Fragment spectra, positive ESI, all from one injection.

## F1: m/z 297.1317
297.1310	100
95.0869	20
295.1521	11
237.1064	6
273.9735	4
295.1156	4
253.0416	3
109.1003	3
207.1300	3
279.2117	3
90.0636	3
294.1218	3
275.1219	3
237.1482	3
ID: Composition C13H22NaO6+; not identified further. A better scan would help confirm this. RT = 258 s

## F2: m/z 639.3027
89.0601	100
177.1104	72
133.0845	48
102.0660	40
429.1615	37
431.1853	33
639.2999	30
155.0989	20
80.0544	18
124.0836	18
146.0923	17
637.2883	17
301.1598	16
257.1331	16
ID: Low-mass fragments fit 89.0601 C4H9O2+. RT = 259 s

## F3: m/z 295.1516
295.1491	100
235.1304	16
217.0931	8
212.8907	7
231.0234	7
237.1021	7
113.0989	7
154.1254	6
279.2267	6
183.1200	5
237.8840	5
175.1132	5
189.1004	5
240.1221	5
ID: Best ion formula, uncertain: C14H24NaO5+. A better scan would help confirm this. RT = 259 s

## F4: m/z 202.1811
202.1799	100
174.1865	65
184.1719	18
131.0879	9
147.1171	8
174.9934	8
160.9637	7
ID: Composition C11H24NO2+; not identified further. A better scan would help confirm this. RT = 261 s

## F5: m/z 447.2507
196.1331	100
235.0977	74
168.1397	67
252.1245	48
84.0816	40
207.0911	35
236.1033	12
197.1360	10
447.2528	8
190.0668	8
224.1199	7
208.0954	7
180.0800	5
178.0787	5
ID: [M+H]+ of C25H30N6O2, probably CCCCC(=O)NC1(C(=O)NCc2ccc(-c3ccccc3-c3nn[nH]n3)cc2)CCCC1. Class: Benzene and substituted derivatives. (p = 0.74). RT = 264 s.
Fragment ions: 84.0816: C5H10N+; 180.0800: C13H10N+; 196.1331: C11H18NO2+ from *C(=O)C1(NC(=O)CCCC)CCCC1; 207.0911: C14H11N2+; 235.0977: C14H11N4+ from *Cc1ccc(-c2ccccc2-c2nn[nH]n2)cc1; 252.1245: C14H14N5+ from *NCc1ccc(-c2ccccc2-c2nn[nH]n2)cc1; 447.2528: C25H31N6O2+ precursor
Possible structures for C25H30N6O2 [M+H]+ (probability): CCCCC(=O)NC1(C(=O)NCc2ccc(-c3ccccc3-c3nn[nH]n3)cc2)CCCC1: 0.74; not listed: 0.26

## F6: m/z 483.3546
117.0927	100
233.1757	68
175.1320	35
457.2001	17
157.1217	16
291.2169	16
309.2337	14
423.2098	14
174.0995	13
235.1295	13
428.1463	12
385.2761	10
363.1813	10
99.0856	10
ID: Best ion formula, uncertain: C24H51O9+. Some main peaks are unassigned, so the spectrum may be mixed. RT = 264 s

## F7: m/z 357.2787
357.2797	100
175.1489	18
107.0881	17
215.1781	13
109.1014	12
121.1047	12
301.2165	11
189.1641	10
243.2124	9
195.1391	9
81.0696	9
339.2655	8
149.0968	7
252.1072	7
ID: Composition C24H37O2+; not identified further. RT = 265 s

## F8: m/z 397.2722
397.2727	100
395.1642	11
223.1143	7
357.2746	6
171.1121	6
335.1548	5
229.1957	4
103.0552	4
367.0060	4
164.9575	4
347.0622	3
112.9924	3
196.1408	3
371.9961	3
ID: Best ion formula, uncertain: C26H37O3+. A better scan would help confirm this. RT = 268 s

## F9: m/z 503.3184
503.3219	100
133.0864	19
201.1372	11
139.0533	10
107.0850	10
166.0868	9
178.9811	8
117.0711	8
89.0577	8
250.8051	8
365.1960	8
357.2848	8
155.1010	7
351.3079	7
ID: Low-mass fragments fit 166.0868 C9H12NO2+, 107.0850 C8H11+. RT = 269 s

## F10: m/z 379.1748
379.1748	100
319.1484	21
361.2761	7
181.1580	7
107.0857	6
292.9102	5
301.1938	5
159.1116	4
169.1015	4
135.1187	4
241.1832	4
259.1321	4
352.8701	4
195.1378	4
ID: Best ion formula, uncertain: C20H27O7+. A better scan would help confirm this. RT = 271 s

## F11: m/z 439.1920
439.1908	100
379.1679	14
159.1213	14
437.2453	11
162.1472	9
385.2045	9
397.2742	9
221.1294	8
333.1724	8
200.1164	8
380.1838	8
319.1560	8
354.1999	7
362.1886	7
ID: Best ion formula, uncertain: C20H32NaO9+. A better scan would help confirm this. RT = 272 s

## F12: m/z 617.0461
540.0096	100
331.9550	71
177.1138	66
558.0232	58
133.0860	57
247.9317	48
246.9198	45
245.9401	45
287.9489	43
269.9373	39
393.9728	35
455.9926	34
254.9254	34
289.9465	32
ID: Reads as inorganic or metal-containing ion. (p = 0.80). RT = 273 s

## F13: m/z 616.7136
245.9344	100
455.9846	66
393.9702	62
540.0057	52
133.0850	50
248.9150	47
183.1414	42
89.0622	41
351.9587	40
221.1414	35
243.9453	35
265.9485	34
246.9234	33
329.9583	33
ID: Reads as inorganic or metal-containing ion. (p = 0.65). RT = 274 s

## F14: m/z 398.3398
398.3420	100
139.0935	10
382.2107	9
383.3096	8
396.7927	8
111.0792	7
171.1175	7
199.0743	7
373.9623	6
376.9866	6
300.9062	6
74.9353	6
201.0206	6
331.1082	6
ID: Best ion formula, uncertain: C27H44NO+. A better scan would help confirm this. RT = 275 s

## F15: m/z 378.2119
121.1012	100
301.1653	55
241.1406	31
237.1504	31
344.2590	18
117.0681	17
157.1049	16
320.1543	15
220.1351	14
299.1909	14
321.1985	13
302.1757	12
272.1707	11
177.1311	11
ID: Composition C17H32NO8+; not identified further. A better scan would help confirm this. RT = 277 s

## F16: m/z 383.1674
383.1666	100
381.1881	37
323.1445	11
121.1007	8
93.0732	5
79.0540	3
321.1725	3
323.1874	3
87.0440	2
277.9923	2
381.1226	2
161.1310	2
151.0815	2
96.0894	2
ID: Best ion formula, uncertain: C17H28NaO8+. RT = 277 s

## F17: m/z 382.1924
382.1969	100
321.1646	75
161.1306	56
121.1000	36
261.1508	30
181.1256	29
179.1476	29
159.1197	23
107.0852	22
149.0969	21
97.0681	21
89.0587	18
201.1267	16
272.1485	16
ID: Best ion formula, uncertain: C22H25FN3O2+. A better scan would help confirm this. RT = 280 s

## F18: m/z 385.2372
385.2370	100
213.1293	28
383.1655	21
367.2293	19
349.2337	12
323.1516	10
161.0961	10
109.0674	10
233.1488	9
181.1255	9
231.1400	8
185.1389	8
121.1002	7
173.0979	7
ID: Best ion formula, uncertain: C24H33O4+. RT = 281 s

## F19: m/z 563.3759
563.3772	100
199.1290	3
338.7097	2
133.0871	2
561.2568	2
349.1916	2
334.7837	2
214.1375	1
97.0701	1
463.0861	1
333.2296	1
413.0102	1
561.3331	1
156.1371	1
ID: Composition C27H56NaO10+; not identified further. This ion alone may not settle the call. RT = 282 s

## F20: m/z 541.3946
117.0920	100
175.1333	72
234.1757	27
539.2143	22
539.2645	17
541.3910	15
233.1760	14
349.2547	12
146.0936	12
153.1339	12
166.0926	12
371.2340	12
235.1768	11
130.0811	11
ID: Composition C27H57O10+; not identified further. RT = 282 s

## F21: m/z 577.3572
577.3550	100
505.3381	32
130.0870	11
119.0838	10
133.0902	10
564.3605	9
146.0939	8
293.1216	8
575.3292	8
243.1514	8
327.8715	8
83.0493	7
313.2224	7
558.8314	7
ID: Low-mass fragments fit 130.0870 C6H12NO2+, 83.0493 C5H7O+. RT = 284 s

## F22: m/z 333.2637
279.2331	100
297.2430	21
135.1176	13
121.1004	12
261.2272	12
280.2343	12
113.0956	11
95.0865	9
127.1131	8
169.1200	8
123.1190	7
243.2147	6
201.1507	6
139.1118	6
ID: Composition C18H37O5+; not identified further. A better scan would help confirm this. RT = 285 s

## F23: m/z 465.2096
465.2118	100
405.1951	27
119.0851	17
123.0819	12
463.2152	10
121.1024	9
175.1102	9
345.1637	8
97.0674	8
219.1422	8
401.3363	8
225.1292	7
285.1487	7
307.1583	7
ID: Best ion formula, uncertain: C22H34NaO9+. A better scan would help confirm this. RT = 287 s

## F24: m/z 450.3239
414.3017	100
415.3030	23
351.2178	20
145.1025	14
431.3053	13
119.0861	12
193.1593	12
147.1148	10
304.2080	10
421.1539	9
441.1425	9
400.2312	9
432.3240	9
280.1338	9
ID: Ion C26H44NO5+, likely [M+H]+ of C26H43NO5; structure open. Class: Steroids and steroid derivatives. A better scan would help confirm this. (p = 0.78). RT = 289 s.
Fragment ions: 119.0861: C9H11+; 193.1593: C13H21O+; 414.3017: C26H40NO3+ loss of 2 H2O
Possible structures for C26H43NO5 [M+H]+ (probability): glycodeoxycholic acid, CC(CCC(=O)NCC(=O)O)C1CCC2C3CCC4CC(O)CCC4(C)C3CC(O)C12C: 0.29; Glycohyodeoxycholic acid, CC(CCC(=O)NCC(=O)O)C1CCC2C3CC(O)C4CC(O)CCC4(C)C3CCC12C: 0.03; not listed: 0.68

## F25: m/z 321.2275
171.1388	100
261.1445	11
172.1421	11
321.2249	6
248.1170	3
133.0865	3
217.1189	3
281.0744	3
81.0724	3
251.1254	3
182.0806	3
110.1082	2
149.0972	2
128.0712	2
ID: Composition C16H33O6+; not identified further. A better scan would help confirm this. RT = 290 s

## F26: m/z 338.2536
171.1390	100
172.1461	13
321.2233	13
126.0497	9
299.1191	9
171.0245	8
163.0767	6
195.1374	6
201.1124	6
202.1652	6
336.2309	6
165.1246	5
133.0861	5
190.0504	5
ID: Composition C16H36NO6+; not identified further. This ion alone may not settle the call. RT = 290 s

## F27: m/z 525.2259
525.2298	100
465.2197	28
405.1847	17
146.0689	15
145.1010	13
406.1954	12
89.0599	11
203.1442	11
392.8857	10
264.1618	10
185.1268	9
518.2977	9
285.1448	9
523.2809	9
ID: Low-mass fragments fit 145.1010 C11H13+, 89.0599 C4H9O2+. RT = 290 s

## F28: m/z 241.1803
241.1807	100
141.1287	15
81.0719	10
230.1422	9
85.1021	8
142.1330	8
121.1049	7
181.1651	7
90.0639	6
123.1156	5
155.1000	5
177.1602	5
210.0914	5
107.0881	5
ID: Composition C14H25O3+; not identified further. A better scan would help confirm this. RT = 291 s

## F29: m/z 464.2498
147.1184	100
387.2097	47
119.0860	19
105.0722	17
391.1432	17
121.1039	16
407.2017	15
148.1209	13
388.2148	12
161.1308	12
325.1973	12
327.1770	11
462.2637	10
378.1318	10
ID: Best ion formula, uncertain: C21H38NO10+. A better scan would help confirm this. Some main peaks are unassigned, so the spectrum may be mixed. RT = 292 s

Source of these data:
Organism or sample type: Homo sapiens
Instrument: maXis impact HD
Preparation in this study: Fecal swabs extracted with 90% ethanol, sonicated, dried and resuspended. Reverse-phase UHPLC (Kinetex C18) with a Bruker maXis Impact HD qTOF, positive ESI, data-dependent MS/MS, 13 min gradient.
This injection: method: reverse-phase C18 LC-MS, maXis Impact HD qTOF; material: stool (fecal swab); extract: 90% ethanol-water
Data set: American Gut Phase 1 - Metabolomics
